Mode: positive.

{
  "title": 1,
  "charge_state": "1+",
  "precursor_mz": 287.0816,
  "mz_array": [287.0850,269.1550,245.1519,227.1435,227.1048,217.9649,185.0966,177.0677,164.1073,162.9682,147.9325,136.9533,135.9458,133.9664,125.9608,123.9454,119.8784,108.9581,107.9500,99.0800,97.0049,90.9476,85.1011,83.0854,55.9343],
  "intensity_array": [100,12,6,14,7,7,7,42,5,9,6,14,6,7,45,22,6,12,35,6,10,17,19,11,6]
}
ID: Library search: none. No confident formula. Low-mass fragments fit 85.1011 C6H13+, 83.0854 C6H11+. tR 646 s.

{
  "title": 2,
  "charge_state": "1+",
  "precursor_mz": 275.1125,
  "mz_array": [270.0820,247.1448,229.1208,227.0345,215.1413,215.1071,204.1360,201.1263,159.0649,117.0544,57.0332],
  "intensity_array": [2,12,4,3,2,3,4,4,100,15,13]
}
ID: Tentative composition C12H19O7+. tR 584 s.
Peak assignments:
- m/z 159.0649 C7H11O4+ loss of C5H8O3
- m/z 117.0544 C5H9O3+ loss of C7H10O4
- m/z 57.0332 C3H5O+
Structure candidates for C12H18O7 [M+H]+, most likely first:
- 2,3-diacetyloxypropyl 4-oxopentanoate, CC(=O)CCC(=O)OCC(COC(C)=O)OC(C)=O (0.09)
- CC(=O)CCC(=O)OC(COC(C)=O)COC(C)=O (in silico) (0.08)
- something else (0.83)

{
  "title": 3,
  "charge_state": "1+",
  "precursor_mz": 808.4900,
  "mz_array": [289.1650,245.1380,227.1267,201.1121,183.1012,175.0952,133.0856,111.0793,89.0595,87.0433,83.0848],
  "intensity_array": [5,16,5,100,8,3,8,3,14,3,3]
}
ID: C36H74NO18+; most likely C36H70O18 as [M+NH4]+. No structure assigned. tR 662 s.
Peak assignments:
- m/z 289.1650 C14H25O6+
- m/z 245.1380 C12H21O5+
- m/z 227.1267 C12H19O4+
- m/z 201.1121 C10H17O4+
- m/z 183.1012 C10H15O3+
- m/z 133.0856 C6H13O3+
- m/z 89.0595 C4H9O2+
Structure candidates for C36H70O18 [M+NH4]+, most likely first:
- O=C(O)CCCCCCC(=O)OCCOCCOCCOCCOCCOCCOCCOCCOCCOCCOCCOCCOCCOCCO (in silico) (0.15)
- O=C(CCCCCCC(=O)OCCOCCOCCOCCOCCOCCOCCO)OCCOCCOCCOCCOCCOCCOCCO (in silico) (0.05)
- something else (0.80)

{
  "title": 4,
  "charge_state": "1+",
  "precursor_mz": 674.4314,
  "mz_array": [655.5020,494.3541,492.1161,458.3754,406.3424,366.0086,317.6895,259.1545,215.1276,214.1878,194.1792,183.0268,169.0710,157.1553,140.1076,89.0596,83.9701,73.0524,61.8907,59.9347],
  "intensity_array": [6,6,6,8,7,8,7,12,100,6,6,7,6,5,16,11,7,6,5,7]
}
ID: C31H64NO14+; most likely C31H60O14 as [M+NH4]+. No structure assigned. This scan alone may not settle the call. tR 678 s.
Peak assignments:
- m/z 259.1545 C13H23O5+
- m/z 215.1276 C11H19O4+
- m/z 169.0710 C5H13O6+
- m/z 89.0596 C4H9O2+

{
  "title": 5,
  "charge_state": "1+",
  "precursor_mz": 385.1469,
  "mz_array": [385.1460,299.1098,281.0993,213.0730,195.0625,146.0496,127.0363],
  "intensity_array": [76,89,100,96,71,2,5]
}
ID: Likely CC(O)CC(=O)OC(C)CC(=O)OC(C)CC(=O)OC(C)CC(=O)O (C16H26O9, [M+Na]+). Likely class: Carboxylic acids and derivatives. tR 572 s.
Peak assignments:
- m/z 385.1460 C16H26NaO9+ precursor
- m/z 299.1098 C12H20NaO7+ loss of C4H6O2
- m/z 281.0993 C12H18NaO6+ loss of C4H8O3
- m/z 213.0730 C8H14NaO5+ loss of C8H12O4
- m/z 195.0625 C8H12NaO4+ loss of C8H14O5
- m/z 127.0363 C4H8NaO3+
Structure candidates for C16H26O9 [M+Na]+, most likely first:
- CC(O)CC(=O)OC(C)CC(=O)OC(C)CC(=O)OC(C)CC(=O)O (0.78)
- something else (0.22)

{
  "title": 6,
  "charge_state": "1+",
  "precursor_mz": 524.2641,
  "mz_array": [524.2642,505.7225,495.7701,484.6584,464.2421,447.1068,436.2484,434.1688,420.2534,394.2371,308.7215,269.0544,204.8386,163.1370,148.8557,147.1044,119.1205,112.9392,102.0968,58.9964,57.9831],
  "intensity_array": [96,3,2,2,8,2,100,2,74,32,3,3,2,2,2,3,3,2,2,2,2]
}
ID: Tentative composition C30H38NO7+. tR 660 s.
Peak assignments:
- m/z 524.2642 C30H38NO7+ precursor
- m/z 464.2421 C28H34NO5+ loss of C2H4O2
- m/z 436.2484 C27H34NO4+ loss of C3H4O3
- m/z 420.2534 C27H34NO3+ loss of C3H4O4
- m/z 394.2371 C25H32NO3+ loss of C5H6O4

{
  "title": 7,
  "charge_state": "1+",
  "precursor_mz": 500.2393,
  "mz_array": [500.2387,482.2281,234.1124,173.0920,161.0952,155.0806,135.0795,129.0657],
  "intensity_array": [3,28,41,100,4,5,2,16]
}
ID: Tentative composition C26H34N3O7+. Likely class: Benzene and substituted derivatives. tR 674 s.
Peak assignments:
- m/z 500.2387 C26H34N3O7+ precursor
- m/z 482.2281 C26H32N3O6+ loss of H2O
- m/z 234.1124 C13H16NO3+
- m/z 173.0920 C7H13N2O3+
- m/z 155.0806 C7H11N2O2+
- m/z 129.0657 C5H9N2O2+

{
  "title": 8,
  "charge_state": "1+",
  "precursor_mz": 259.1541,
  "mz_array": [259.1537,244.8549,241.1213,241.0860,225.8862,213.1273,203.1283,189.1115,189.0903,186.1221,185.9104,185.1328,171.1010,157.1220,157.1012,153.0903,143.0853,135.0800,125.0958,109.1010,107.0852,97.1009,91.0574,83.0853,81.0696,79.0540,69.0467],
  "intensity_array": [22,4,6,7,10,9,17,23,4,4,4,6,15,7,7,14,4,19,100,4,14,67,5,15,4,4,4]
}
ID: C13H23O5+; most likely C13H22O5 as [M+H]+. No structure assigned. tR 594 s.
Peak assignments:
- m/z 259.1537 C13H23O5+ precursor
- m/z 203.1283 C10H19O4+ loss of C3H4O
- m/z 189.1115 C9H17O4+ loss of C4H6O
- m/z 171.1010 C9H15O3+ loss of C4H8O2
- m/z 157.1220 C9H17O2+ loss of C4H6O3
- m/z 157.1012 C12H13+ loss of CH10O5
- m/z 153.0903 C9H13O2+ loss of C4H10O3
- m/z 135.0800 C9H11O+ loss of C4H12O4
- m/z 125.0958 C8H13O+ loss of C5H10O4
- m/z 109.1010 C8H13+ loss of C5H10O5
- m/z 107.0852 C8H11+ loss of C5H12O5
- m/z 97.1009 C7H13+ loss of C6H10O5
- m/z 83.0853 C6H11+ loss of C7H12O5
- m/z 81.0696 C6H9+ loss of C7H14O5
- m/z 79.0540 C6H7+ loss of C7H16O5
Structure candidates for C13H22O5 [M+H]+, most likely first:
- COC(=O)CCCCCCCC(=O)OCC1CO1 (in silico) (0.05)
- 9-[(3-methyloxiran-2-yl)methoxy]-9-oxononanoic acid, CC1OC1COC(=O)CCCCCCCC(=O)O (0.04)
- 10-(oxiran-2-ylmethoxy)-10-oxodecanoic acid, O=C(O)CCCCCCCCC(=O)OCC1CO1 (0.03)
- something else (0.88)

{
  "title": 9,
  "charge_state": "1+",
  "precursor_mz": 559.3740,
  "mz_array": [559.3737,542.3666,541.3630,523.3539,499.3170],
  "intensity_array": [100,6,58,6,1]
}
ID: Tentative composition C32H51N2O6+. tR 672 s.
Peak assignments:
- m/z 559.3737 C32H51N2O6+ precursor
- m/z 541.3630 C32H49N2O5+ loss of H2O
Structure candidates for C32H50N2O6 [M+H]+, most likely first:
- CC1CC(C)CC(C)C(O)C(C#N)=CC=CCC(C2CCCC2C(=O)N2CCOCC2)OC(=O)CC(O)C(C)C1 (0.12)
- CC1(C)CC(C(CC(=O)O)NC(=O)CON=C2C=C3CCC4C(CCC5(C)C4CCC5(C)O)C3(C)CC2)CCO1 (0.04)
- something else (0.84)

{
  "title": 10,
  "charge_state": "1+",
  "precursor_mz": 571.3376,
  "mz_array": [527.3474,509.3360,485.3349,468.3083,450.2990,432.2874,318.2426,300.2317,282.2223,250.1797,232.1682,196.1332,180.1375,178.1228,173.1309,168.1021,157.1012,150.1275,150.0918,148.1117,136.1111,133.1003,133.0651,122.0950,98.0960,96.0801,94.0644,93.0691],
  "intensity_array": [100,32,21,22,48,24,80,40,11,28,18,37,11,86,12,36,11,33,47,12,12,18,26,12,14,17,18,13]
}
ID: C32H47N2O7+; most likely C32H46N2O7 as [M+H]+. No structure assigned. tR 594 s.
Peak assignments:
- m/z 527.3474 C31H47N2O5+ loss of CO2
- m/z 509.3360 C31H45N2O4+ loss of CH2O3
- m/z 468.3083 C26H44O7+•
- m/z 450.2990 C29H40NO3+ loss of C3H7NO4
- m/z 432.2874 C26H40O5+•
- m/z 318.2426 C20H32NO2+
- m/z 300.2317 C20H30NO+
- m/z 250.1797 C15H24NO2+
- m/z 196.1332 C11H18NO2+
- m/z 180.1375 C11H18NO+
- m/z 178.1228 C11H16NO+
- m/z 168.1021 C9H14NO2+
- m/z 157.1012 C12H13+
- m/z 150.1275 C10H16N+
- m/z 150.0918 C9H12NO+
- m/z 148.1117 C10H14N+
- m/z 136.1111 C9H14N+
- m/z 133.1003 C10H13+
- m/z 133.0651 C9H9O+
- m/z 98.0960 C6H12N+
- m/z 96.0801 C6H10N+
- m/z 94.0644 C6H8N+
- m/z 93.0691 C7H9+

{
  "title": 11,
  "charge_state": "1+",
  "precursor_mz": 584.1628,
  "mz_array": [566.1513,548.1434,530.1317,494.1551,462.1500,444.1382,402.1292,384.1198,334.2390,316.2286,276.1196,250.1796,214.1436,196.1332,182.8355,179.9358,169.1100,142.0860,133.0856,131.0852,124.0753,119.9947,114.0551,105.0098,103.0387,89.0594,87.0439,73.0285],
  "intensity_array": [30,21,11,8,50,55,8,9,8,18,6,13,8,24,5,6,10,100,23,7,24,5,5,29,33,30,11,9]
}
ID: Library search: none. No confident formula. Neutral losses: H2O to 566.1513, 3 H2O to 530.1317. Low-mass fragments fit 142.0860 C7H12NO2+, 133.0856 C6H13O3+, 131.0852 C10H11+, 124.0753 C7H10NO+, 114.0551 C5H8NO2+, 103.0387 C4H7O3+, 89.0594 C4H9O2+, 87.0439 C4H7O2+, 73.0285 C3H5O2+. tR 597 s.

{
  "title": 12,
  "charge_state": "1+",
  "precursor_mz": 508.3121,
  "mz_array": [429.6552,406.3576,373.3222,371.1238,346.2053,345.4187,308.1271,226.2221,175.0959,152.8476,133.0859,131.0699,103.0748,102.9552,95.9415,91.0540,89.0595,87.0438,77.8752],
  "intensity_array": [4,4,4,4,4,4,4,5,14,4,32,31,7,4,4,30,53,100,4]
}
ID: Tentative composition C24H46NO10+. tR 674 s.
Peak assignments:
- m/z 175.0959 C8H15O4+
- m/z 133.0859 C6H13O3+
- m/z 131.0699 C6H11O3+
- m/z 103.0748 C5H11O2+
- m/z 91.0540 C7H7+
- m/z 89.0595 C4H9O2+
- m/z 87.0438 C4H7O2+
Structure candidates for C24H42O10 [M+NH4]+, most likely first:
- OCCOCCOCCOCCOCCOCCOCCOCCOCCOc1ccccc1 (0.15)
- something else (0.85)

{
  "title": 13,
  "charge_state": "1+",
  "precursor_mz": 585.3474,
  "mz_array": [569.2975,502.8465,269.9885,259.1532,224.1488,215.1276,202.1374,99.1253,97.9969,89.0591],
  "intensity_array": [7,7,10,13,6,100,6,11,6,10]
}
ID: Tentative composition C27H53O13+. This ion alone may not settle the call. tR 667 s.
Peak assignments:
- m/z 259.1532 C13H23O5+
- m/z 215.1276 C11H19O4+
- m/z 89.0591 C4H9O2+

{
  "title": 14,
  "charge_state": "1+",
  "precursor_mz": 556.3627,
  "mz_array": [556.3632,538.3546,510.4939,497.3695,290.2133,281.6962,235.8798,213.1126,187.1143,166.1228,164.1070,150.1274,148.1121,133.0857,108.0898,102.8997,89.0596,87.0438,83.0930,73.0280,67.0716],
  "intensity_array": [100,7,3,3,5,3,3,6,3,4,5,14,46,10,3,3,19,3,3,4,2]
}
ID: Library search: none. No confident formula. Low-mass fragments fit 166.1228 C10H16NO+, 164.1070 C10H14NO+, 150.1274 C10H16N+, 148.1121 C10H14N+, 133.0857 C6H13O3+, 89.0596 C4H9O2+, 87.0438 C4H7O2+, 73.0280 C3H5O2+. tR 575 s.

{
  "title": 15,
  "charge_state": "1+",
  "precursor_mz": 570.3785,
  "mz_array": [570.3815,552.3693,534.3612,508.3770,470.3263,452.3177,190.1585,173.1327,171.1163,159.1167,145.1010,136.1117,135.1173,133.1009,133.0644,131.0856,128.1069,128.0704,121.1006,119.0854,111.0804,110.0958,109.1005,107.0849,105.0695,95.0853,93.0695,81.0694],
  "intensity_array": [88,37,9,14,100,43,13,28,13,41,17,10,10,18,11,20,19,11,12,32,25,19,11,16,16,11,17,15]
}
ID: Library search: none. No confident formula. Low-mass fragments fit 173.1327 C13H17+, 171.1163 C13H15+, 159.1167 C12H15+, 145.1010 C11H13+, 136.1117 C9H14N+, 133.1009 C10H13+, 131.0856 C10H11+, 128.1069 C7H14NO+, 128.0704 C6H10NO2+, 121.1006 C9H13+, 119.0854 C9H11+, 111.0804 C7H11O+, 110.0958 C7H12N+, 109.1005 C8H13+, 107.0849 C8H11+, 105.0695 C8H9+, 95.0853 C7H11+, 93.0695 C7H9+, 81.0694 C6H9+. tR 656 s.

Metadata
Source given for the study: environmental samples
Mass spectrometer: Q Exactive
Preparation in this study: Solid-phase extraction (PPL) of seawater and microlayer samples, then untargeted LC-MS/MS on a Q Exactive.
Sample: material: sea surface microlayer; extract: solid-phase extraction (PPL); setting: seaspray mesocosm
Title: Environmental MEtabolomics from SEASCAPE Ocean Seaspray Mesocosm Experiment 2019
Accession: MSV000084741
